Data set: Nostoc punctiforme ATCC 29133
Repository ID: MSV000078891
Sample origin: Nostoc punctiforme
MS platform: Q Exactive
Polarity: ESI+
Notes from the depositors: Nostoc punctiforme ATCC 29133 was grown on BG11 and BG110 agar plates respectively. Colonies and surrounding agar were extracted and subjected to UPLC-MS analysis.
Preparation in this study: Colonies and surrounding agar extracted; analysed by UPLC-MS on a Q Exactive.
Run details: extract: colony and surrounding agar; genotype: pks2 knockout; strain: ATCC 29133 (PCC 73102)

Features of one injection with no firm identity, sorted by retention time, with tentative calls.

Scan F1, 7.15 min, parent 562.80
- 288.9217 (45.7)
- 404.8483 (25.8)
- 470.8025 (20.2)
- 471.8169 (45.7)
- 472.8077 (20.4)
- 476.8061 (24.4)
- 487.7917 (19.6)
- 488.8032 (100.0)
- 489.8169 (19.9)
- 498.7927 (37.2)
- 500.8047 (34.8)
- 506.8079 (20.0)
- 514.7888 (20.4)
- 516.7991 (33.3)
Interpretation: Likely inorganic or metal-containing ion.

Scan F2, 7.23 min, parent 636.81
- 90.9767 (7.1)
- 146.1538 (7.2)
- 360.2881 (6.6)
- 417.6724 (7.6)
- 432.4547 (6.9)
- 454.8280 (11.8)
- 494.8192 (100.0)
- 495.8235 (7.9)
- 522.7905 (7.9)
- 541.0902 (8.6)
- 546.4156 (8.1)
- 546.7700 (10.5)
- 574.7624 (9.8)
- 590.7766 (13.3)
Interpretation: Likely inorganic or metal-containing ion.

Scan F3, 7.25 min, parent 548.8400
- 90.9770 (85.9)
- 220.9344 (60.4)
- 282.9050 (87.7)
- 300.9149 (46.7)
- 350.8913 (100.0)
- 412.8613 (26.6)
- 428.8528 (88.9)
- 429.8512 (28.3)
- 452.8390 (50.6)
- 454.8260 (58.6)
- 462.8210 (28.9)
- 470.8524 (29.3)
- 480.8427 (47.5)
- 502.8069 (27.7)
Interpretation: Likely inorganic or metal-containing ion.
